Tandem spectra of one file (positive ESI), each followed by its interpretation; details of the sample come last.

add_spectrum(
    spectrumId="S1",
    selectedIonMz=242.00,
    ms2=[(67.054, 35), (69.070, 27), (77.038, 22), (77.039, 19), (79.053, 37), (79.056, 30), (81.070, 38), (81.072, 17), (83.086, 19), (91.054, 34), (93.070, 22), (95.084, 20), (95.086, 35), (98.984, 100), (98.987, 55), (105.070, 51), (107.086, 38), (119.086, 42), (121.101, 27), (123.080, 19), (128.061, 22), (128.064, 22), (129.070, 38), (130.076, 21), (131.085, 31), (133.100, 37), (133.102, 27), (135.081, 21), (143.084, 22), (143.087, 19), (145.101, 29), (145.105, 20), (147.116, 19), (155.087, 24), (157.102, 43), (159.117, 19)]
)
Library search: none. No confident formula. Eluted at 757 s.

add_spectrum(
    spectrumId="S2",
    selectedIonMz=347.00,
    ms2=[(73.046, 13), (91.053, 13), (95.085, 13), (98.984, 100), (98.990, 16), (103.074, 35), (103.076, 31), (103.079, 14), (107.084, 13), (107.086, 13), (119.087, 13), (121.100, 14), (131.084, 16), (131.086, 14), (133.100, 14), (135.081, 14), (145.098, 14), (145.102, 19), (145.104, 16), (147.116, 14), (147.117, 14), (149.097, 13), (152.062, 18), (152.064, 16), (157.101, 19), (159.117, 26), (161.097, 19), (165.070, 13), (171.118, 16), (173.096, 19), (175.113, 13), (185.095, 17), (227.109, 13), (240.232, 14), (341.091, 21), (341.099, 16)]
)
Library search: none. No confident formula. Low-mass fragments fit 131.086 C10H11+. Eluted at 757 s.

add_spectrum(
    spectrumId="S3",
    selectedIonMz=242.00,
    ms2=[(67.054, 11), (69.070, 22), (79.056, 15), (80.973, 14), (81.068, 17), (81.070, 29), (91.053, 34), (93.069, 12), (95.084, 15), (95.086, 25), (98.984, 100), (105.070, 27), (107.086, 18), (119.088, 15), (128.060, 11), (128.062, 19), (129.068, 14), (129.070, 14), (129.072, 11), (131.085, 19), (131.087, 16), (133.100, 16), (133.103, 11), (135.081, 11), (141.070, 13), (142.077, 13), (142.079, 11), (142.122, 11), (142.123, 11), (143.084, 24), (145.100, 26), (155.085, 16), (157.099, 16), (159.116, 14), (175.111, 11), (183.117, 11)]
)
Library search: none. No confident formula. Eluted at 757 s.

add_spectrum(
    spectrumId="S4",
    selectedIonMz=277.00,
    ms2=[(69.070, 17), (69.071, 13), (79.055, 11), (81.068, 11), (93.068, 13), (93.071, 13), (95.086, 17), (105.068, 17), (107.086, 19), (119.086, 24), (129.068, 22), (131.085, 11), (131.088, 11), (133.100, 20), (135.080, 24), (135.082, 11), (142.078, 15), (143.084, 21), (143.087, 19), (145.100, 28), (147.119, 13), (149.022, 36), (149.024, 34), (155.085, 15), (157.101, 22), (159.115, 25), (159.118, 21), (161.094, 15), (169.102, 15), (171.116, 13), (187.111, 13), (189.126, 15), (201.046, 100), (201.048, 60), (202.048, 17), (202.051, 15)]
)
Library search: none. No confident formula. Low-mass fragments fit 69.070 C5H9+. Eluted at 757 s.

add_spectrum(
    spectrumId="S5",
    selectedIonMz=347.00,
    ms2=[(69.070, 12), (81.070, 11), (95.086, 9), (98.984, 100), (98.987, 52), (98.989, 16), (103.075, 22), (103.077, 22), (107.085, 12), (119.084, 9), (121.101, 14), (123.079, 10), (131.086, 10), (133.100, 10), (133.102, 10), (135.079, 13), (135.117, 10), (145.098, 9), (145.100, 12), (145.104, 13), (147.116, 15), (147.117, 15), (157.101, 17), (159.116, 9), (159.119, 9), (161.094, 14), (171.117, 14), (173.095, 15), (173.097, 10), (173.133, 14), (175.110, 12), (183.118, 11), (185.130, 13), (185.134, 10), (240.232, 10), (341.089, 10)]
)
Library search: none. No confident formula. Low-mass fragments fit 135.117 C10H15+, 131.086 C10H11+, 95.086 C7H11+, 81.070 C6H9+, 69.070 C5H9+. Eluted at 757 s.

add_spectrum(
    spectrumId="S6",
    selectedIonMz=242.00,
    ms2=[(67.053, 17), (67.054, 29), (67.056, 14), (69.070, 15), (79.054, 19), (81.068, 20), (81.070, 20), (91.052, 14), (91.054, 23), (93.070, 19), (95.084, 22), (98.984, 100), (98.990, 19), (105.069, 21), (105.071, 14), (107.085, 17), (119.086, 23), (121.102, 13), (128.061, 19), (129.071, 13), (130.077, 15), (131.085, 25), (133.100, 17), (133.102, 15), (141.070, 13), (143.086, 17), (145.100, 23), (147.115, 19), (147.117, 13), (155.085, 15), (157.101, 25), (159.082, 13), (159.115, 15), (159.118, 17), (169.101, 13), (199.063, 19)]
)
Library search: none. No confident formula. Eluted at 757 s.

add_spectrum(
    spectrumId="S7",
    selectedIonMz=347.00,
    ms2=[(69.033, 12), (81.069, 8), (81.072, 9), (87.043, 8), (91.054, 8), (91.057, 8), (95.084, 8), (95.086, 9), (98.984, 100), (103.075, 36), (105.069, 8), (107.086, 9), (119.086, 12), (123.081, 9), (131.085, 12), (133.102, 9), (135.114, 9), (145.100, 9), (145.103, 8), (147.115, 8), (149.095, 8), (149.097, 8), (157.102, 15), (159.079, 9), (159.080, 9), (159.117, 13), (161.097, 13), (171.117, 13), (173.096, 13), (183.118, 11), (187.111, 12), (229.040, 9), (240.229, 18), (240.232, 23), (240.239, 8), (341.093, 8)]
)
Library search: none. No confident formula. Low-mass fragments fit 123.081 C8H11O+, 119.086 C9H11+, 95.086 C7H11+, 91.054 C7H7+, 69.033 C4H5O+. Eluted at 757 s.

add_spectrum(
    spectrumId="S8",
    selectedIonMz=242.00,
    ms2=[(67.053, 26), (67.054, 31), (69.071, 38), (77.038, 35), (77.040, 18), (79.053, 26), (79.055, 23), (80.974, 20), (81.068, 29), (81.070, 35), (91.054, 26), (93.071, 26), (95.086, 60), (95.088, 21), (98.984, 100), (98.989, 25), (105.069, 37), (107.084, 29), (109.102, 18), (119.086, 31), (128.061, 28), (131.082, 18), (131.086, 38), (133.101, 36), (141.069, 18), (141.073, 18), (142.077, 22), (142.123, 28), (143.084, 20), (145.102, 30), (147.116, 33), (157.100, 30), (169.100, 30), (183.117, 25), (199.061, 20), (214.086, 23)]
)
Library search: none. No confident formula. Eluted at 758 s.

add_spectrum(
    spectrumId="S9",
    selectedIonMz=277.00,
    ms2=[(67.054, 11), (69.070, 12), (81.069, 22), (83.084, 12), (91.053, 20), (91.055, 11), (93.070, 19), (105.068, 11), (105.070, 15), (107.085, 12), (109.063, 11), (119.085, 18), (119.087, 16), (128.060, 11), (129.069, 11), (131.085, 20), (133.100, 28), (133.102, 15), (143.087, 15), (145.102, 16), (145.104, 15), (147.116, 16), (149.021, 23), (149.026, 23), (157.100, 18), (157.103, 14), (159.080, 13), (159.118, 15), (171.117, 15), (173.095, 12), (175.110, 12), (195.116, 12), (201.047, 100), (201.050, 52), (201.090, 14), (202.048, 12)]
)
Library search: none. No confident formula. Low-mass fragments fit 93.070 C7H9+, 69.070 C5H9+, 67.054 C5H7+. Eluted at 758 s.

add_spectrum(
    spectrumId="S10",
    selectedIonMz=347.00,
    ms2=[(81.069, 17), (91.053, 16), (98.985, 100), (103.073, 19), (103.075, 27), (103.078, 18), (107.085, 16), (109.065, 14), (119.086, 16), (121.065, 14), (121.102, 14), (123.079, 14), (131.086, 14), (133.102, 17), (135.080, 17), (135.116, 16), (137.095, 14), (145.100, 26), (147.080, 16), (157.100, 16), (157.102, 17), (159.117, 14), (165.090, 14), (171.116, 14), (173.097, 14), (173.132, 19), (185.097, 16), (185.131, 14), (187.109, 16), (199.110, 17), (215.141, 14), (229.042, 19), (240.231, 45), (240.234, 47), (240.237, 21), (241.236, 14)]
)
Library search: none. No confident formula. Low-mass fragments fit 131.086 C10H11+, 121.065 C8H9O+, 119.086 C9H11+, 109.065 C7H9O+. Eluted at 758 s.

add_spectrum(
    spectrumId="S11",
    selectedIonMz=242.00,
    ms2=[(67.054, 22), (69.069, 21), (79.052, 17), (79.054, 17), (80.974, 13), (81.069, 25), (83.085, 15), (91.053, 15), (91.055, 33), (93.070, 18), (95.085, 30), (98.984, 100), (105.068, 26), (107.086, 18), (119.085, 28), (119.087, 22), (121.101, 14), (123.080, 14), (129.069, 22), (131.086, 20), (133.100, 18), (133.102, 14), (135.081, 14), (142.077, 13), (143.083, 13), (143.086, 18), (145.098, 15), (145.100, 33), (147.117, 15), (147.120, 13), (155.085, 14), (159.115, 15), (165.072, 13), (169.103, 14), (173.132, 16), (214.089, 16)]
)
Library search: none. No confident formula. Eluted at 758 s.

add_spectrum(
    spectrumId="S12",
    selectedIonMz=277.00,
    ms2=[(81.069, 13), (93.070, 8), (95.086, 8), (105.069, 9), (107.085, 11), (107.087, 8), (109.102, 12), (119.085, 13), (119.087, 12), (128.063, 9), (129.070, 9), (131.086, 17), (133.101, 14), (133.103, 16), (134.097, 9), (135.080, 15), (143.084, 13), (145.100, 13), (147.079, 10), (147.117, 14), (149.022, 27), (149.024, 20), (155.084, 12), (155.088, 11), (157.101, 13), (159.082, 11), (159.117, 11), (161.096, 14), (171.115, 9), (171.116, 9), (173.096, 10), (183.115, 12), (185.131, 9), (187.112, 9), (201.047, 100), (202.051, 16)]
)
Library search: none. No confident formula. Low-mass fragments fit 93.070 C7H9+. Eluted at 758 s.

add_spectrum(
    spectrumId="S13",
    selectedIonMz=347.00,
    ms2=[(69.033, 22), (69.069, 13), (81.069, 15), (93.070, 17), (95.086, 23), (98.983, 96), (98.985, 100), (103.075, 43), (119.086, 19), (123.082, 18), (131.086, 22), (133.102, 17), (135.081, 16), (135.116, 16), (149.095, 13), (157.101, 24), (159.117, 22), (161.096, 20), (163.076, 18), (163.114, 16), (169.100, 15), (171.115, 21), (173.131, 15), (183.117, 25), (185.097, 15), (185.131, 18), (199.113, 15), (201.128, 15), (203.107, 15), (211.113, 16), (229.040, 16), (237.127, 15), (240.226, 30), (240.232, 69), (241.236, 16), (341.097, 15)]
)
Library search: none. No confident formula. Low-mass fragments fit 131.086 C10H11+, 119.086 C9H11+, 95.086 C7H11+, 93.070 C7H9+, 69.033 C4H5O+. Eluted at 758 s.

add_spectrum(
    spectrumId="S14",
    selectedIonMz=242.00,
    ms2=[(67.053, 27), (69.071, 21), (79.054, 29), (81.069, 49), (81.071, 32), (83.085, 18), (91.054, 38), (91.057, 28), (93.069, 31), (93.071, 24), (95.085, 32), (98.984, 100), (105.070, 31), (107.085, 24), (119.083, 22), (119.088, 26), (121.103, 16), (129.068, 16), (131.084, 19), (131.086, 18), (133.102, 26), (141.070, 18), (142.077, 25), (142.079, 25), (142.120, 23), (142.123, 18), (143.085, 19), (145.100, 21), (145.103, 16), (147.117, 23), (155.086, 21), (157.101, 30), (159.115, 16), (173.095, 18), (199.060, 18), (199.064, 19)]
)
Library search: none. No confident formula. Eluted at 759 s.

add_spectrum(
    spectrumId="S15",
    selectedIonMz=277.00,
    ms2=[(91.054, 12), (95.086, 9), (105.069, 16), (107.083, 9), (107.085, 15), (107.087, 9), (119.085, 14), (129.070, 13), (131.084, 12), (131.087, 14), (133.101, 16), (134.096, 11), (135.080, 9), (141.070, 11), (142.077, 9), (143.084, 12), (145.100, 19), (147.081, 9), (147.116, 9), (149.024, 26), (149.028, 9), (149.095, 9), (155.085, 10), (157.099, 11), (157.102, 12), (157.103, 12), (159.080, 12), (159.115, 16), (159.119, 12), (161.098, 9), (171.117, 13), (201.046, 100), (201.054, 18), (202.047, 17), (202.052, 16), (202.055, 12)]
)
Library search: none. No confident formula. Eluted at 759 s.

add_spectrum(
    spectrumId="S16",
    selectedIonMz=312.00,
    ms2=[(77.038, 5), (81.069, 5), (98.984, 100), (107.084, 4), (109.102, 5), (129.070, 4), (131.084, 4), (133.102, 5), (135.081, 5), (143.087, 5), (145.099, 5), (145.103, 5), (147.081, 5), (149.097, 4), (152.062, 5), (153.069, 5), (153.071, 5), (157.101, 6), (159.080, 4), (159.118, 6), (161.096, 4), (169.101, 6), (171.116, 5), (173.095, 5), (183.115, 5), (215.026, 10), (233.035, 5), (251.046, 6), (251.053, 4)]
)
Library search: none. No confident formula. Low-mass fragments fit 77.038 C6H5+. Eluted at 759 s.

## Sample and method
Study organism: Water
Method: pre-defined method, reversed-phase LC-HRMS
Material: drinking water passive sampler extract
